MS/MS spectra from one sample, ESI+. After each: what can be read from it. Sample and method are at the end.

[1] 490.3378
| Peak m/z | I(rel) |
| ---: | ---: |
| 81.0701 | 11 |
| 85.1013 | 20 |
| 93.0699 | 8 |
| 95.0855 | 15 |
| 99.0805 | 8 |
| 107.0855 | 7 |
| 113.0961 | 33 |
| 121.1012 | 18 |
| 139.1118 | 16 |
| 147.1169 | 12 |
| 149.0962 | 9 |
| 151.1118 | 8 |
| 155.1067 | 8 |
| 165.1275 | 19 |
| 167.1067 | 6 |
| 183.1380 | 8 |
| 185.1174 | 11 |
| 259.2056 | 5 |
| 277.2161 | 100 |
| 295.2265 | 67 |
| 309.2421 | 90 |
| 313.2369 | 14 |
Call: Tentative formulas, best first: C25H48NO8+ (89% of fragment height). If C25H48NO8+: assigned ions: 313.2369 C18H33O4+, 309.2421 C19H33O3+, 295.2265 C18H31O3+, 259.2056 C18H27O+, 185.1174 C10H17O3+, 183.1380 C11H19O2+, 167.1067 C10H15O2+, 165.1275 C11H17O+, 155.1067 C9H15O2+, 151.1118 C10H15O+, 149.0962 C10H13O+, 147.1169 C11H15+, 139.1118 C9H15O+, 121.1012 C9H13+, 113.0961 C7H13O+, 107.0855 C8H11+, 99.0805 C6H11O+, 95.0855 C7H11+, 93.0699 C7H9+, 85.1013 C6H13+, 81.0701 C6H9+. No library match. It comes off at 591 s.

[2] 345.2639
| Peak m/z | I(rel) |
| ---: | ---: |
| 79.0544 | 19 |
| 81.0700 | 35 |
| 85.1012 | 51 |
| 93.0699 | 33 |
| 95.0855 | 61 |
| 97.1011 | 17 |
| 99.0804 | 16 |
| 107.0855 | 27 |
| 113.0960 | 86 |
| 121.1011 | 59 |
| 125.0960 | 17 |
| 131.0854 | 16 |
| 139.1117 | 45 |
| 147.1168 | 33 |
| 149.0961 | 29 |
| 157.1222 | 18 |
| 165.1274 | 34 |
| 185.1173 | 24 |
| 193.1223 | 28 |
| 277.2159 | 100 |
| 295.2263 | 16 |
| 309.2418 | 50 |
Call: A weak lead: FA 18:1;O3 methyl ester, C19H36O5, [M+H]+. Confidence 0.54. It comes off at 593 s.
Annotated peaks: m/z 79.0544 C6H7+; m/z 81.0700 C6H9+; m/z 85.1012 C6H13+; m/z 93.0699 C7H9+; m/z 95.0855 C7H11+; m/z 97.1011 C7H13+; m/z 99.0804 C6H11O+; m/z 107.0855 C8H11+; m/z 113.0960 C7H13O+; m/z 121.1011 C9H13+; m/z 125.0960 C8H13O+; m/z 131.0854 C10H11+; m/z 139.1117 C9H15O+; m/z 147.1168 C11H15+; m/z 149.0961 C10H13O+; m/z 157.1222 C9H17O2+; m/z 165.1274 C11H17O+; m/z 185.1173 C10H17O3+; m/z 277.2159 C18H29O2+ loss of CH8O3; m/z 295.2263 C18H31O3+ loss of CH6O2; m/z 309.2418 C19H33O3+ loss of 2 H2O

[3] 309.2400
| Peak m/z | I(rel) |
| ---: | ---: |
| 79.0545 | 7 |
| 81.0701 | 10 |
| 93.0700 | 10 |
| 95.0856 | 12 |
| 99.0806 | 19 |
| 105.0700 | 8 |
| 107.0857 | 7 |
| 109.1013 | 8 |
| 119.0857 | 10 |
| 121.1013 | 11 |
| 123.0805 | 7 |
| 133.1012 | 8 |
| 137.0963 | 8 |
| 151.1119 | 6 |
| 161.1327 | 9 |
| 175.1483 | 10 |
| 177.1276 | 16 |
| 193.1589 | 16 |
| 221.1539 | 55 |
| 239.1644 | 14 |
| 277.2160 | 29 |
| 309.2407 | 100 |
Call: Small ions: 109.1013 C8H13+, 107.0857 C8H11+, 105.0700 C8H9+, 99.0806 C6H11O+, 95.0856 C7H11+, 93.0700 C7H9+, 81.0701 C6H9+, 79.0545 C6H7+. Formula: undetermined. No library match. It comes off at 595 s.

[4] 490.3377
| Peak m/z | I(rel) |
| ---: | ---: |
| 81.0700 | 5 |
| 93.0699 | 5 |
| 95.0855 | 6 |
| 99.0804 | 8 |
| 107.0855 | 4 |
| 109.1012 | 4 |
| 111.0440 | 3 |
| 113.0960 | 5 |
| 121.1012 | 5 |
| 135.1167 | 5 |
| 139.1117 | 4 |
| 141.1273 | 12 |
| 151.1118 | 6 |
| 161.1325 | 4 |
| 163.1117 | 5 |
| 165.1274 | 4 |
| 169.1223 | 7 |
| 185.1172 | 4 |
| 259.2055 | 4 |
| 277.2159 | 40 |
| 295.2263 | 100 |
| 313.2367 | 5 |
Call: Tentative formulas, best first: C25H48NO8+ (89% of fragment height). If C25H48NO8+: assigned ions: 313.2367 C18H33O4+, 295.2263 C18H31O3+, 259.2055 C18H27O+, 169.1223 C10H17O2+, 163.1117 C11H15O+, 151.1118 C10H15O+, 141.1273 C9H17O+, 135.1167 C10H15+, 121.1012 C9H13+, 113.0960 C7H13O+, 107.0855 C8H11+, 99.0804 C6H11O+, 95.0855 C7H11+, 93.0699 C7H9+, 81.0700 C6H9+. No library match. It comes off at 598 s.

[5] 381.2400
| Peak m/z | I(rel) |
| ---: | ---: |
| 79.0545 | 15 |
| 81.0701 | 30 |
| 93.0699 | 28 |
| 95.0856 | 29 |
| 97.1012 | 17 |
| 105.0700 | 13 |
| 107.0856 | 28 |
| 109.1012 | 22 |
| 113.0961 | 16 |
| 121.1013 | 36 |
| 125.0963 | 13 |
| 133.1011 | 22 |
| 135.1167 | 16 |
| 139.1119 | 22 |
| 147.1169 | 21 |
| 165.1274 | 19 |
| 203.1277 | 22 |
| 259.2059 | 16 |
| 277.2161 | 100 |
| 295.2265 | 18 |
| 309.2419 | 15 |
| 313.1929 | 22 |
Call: Small ions: 165.1274 C11H17O+, 147.1169 C11H15+, 139.1119 C9H15O+, 135.1167 C10H15+, 133.1011 C10H13+, 125.0963 C8H13O+, 121.1013 C9H13+, 113.0961 C7H13O+, 109.1012 C8H13+, 107.0856 C8H11+, 105.0700 C8H9+, 97.1012 C7H13+, 95.0856 C7H11+, 93.0699 C7H9+, 81.0701 C6H9+, 79.0545 C6H7+. Tentative formulas, best first: C18H38O6P+ (92% of fragment height); C23H34NaO3+ (95% of fragment height). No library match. It comes off at 598 s.

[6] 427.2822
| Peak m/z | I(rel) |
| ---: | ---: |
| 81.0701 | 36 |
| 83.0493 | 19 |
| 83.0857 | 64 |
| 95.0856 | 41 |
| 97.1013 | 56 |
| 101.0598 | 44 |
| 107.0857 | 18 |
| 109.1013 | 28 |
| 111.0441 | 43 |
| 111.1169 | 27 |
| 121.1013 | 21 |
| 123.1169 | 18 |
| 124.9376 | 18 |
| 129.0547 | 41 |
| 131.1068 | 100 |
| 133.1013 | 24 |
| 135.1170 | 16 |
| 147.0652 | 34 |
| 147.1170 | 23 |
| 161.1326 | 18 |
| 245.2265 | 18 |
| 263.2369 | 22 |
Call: Small ions: 161.1326 C12H17+, 147.1170 C11H15+, 147.0652 C6H11O4+, 135.1170 C10H15+, 133.1013 C10H13+, 131.1068 C7H15O2+, 129.0547 C6H9O3+, 123.1169 C9H15+, 121.1013 C9H13+, 111.1169 C8H15+, 111.0441 C6H7O2+, 109.1013 C8H13+, 107.0857 C8H11+, 101.0598 C5H9O2+, 97.1013 C7H13+, 95.0856 C7H11+, 83.0857 C6H11+, 83.0493 C5H7O+, 81.0701 C6H9+. Tentative formulas, best first: C20H44O7P+ (96% of fragment height); C25H40NaO4+ (96% of fragment height). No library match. It comes off at 603 s.

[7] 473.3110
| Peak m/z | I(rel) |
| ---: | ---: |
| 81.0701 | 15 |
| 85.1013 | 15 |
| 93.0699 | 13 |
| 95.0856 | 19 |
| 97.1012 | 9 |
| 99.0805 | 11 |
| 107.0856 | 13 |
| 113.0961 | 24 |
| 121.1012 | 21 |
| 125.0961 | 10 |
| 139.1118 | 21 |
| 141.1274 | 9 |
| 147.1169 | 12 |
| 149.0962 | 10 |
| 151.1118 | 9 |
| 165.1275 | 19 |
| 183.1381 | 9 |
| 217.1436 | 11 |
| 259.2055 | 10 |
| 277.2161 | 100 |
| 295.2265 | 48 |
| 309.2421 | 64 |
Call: Tentative formulas, best first: C25H45O8+ (100% of fragment height). Top candidate: [M+H]+ of C25H44O8. If C25H45O8+: assigned ions: 309.2421 C19H33O3+, 295.2265 C18H31O3+, 277.2161 C18H29O2+, 259.2055 C18H27O+, 217.1436 C11H21O4+, 183.1381 C11H19O2+, 165.1275 C11H17O+, 151.1118 C10H15O+, 149.0962 C10H13O+, 147.1169 C11H15+, 141.1274 C9H17O+, 139.1118 C9H15O+, 125.0961 C8H13O+, 121.1012 C9H13+, 113.0961 C7H13O+, 107.0856 C8H11+, 99.0805 C6H11O+, 97.1012 C7H13+, 95.0856 C7H11+, 93.0699 C7H9+, 85.1013 C6H13+, 81.0701 C6H9+. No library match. It comes off at 604 s.

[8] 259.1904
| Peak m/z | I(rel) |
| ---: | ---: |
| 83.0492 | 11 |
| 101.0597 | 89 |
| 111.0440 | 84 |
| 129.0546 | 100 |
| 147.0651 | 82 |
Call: [M+H]+ of C14H26O4; probably Mono(2-ethylhexyl) adipate, CCCCC(CC)COC(=O)CCCCC(=O)O or a near isomer. Class: Fatty Acyls. Confidence 0.82. It comes off at 608 s.
Annotated peaks: m/z 83.0492 C5H7O+; m/z 101.0597 C5H9O2+; m/z 111.0440 C6H7O2+; m/z 129.0546 C6H9O3+; m/z 147.0651 C6H11O4+
Chance of each structure for C14H26O4 [M+H]+: 20% Mono(2-ethylhexyl) adipate, CCCCC(CC)COC(=O)CCCCC(=O)O; 4% Diisobutyl adipate, CC(C)COC(=O)CCCCC(=O)OCC(C)C; 76% other

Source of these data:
Source given for the study: environmental samples
Instrument: Q Exactive
Run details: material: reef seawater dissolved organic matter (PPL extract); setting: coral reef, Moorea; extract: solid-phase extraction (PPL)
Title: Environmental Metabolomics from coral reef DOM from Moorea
